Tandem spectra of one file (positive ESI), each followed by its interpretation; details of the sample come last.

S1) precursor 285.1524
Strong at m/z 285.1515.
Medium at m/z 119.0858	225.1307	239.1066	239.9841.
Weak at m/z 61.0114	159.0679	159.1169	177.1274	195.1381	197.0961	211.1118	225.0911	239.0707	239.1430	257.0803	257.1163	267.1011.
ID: Fragments with one fitting formula: 119.0858 C9H11+. No confident formula. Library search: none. Observed at 5.8 min.

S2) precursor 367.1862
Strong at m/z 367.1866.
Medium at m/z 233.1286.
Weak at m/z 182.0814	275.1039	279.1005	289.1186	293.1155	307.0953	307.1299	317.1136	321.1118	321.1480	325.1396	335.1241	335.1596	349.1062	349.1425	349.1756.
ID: Tentative composition C18H27N2O6+. Observed at 5.7 min.
Annotated peaks: 233.1286 C13H17N2O2+ (loss of C5H10O4); 289.1186 C15H17N2O4+ (loss of C3H10O2); 293.1155 C14H17N2O5+ (loss of C4H10O); 307.1299 C15H19N2O5+ (loss of C3H8O); 325.1396 C15H21N2O6+ (loss of C3H6); 367.1866 C18H27N2O6+ (precursor)

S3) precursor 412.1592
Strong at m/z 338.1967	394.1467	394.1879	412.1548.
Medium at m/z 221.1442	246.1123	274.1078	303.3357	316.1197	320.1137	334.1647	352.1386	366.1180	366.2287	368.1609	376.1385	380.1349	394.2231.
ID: Losses from the precursor: CH4O to 380.1349, 2 H2O to 376.1385, C2H6O to 366.1180, C2H4O2 to 352.1386. No confident formula. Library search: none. Observed at 5.7 min.

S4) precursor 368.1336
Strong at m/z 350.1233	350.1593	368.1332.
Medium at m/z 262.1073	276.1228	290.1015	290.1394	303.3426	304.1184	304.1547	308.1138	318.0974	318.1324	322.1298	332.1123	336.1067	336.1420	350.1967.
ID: Tentative composition C17H22NO8+. This spectrum alone may not be enough to confirm it. Observed at 5.8 min.

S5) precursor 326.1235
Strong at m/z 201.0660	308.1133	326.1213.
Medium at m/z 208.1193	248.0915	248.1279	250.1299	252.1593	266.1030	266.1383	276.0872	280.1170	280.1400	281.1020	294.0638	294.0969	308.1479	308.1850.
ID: Losses from the precursor: H2O to 308.1133, CH3NO to 281.1020, C2H4O2 to 266.1030. No confident formula. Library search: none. Observed at 5.7 min.

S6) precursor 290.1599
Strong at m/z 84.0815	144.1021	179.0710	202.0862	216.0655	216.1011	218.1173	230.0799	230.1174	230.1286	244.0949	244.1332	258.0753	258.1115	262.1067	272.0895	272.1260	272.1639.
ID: Losses from the precursor: C6H10O4 to 144.1021. Fragments with one fitting formula: 144.1021 C7H14NO2+, 84.0815 C5H10N+. No confident formula. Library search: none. Observed at 5.7 min.

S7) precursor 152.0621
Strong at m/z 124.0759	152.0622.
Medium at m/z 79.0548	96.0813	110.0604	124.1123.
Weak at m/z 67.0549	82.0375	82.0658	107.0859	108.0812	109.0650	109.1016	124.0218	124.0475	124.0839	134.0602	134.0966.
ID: No confident formula. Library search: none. Observed at 5.9 min.

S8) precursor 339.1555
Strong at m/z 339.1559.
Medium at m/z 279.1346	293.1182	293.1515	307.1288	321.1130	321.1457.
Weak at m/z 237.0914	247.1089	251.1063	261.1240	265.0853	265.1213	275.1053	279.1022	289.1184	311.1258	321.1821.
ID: Ion formula C16H23N2O6+; adduct and structure open. This ion alone may not settle the call. Observed at 5.8 min.

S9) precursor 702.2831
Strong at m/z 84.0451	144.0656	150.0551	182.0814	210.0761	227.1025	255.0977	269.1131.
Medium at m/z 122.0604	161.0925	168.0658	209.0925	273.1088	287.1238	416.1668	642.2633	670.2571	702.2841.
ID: Tentative composition C29H44N5O15+. Observed at 5.8 min.
Annotated peaks: 84.0451 C4H6NO+; 122.0604 C7H8NO+; 144.0656 C6H10NO3+; 150.0551 C8H8NO2+; 161.0925 C6H13N2O3+; 168.0658 C8H10NO3+; 182.0814 C9H12NO3+; 209.0925 C10H13N2O3+; 210.0761 C10H12NO4+; 227.1025 C8H13N5O3+•; 255.0977 C11H15N2O5+; 273.1088 C11H17N2O6+; 416.1668 C17H26N3O9+; 642.2633 C27H40N5O13+ (loss of C2H4O2); 670.2571 C28H40N5O14+ (loss of CH4O); 702.2841 C29H44N5O15+ (precursor)

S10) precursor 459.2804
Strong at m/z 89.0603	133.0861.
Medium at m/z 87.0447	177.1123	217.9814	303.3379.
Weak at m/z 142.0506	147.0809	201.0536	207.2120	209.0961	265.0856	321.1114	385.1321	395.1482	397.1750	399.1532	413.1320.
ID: Likely decaethylene glycol, OCCOCCOCCOCCOCCOCCOCCOCCOCCOCCO (C20H42O11, [M+H]+). Observed at 5.8 min.
Annotated peaks: 87.0447 C4H7O2+; 89.0603 C4H9O2+ (piece *CCOCCO); 133.0861 C6H13O3+ (piece *CCOCCOCCO); 177.1123 C8H17O4+ (piece *CCOCCOCCOCCO)
Candidates for C20H42O11 [M+H]+, with the chance of each: decaethylene glycol, OCCOCCOCCOCCOCCOCCOCCOCCOCCOCCO, p=0.87; something else, p=0.13

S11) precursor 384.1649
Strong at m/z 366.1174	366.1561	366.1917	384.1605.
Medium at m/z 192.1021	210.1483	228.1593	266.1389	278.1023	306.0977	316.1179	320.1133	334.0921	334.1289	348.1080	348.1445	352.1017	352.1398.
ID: Tentative composition C18H26NO8+. A better scan would help confirm this. Observed at 5.8 min.
Annotated peaks: 192.1021 C11H14NO2+ (loss of C7H12O6); 266.1389 C14H20NO4+ (loss of C4H6O4); 278.1023 C14H16NO5+ (loss of C4H10O3); 306.0977 C15H16NO6+ (loss of C3H10O2); 316.1179 C17H18NO5+ (loss of CH8O3); 320.1133 C16H18NO6+ (loss of C2H8O2); 334.1289 C17H20NO6+ (loss of CH6O2); 348.1445 C18H22NO6+ (loss of 2 H2O); 352.1398 C17H22NO7+ (loss of CH4O); 366.1561 C18H24NO7+ (loss of H2O)

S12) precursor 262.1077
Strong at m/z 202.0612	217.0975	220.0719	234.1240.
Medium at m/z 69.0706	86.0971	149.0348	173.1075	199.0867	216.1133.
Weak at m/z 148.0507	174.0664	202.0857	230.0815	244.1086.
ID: Tentative composition C14H16NO4+. May be an in-source fragment. Observed at 5.7 min.

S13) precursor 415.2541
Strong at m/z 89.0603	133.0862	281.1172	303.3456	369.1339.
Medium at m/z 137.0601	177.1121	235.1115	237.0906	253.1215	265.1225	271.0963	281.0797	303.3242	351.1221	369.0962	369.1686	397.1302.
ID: Fragments with one fitting formula: 133.0862 C6H13O3+, 89.0603 C4H9O2+. No confident formula. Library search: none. Observed at 5.6 min.

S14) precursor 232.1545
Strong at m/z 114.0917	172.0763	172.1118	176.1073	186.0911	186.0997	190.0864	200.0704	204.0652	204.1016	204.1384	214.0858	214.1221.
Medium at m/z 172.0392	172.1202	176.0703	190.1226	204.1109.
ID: Tentative composition C11H22NO4+. Observed at 5.8 min.

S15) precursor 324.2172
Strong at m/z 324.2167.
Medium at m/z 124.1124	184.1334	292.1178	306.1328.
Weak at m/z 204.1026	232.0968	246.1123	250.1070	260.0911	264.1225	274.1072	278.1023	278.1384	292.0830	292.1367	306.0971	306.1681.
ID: Likely formula C18H29NO4 ([M+H]+, ion C18H30NO4+). Observed at 5.8 min.

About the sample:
Listed for the study as a whole: Synechococcus, environmental samples
Acquired on: Orbitrap QExactive HF
Preparation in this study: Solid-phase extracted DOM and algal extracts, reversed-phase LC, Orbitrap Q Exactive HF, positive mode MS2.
Material: marine DOM
Data set: DOM Interlab-LCMS 2021 - lab15
Tags: DOM, Interlab Study
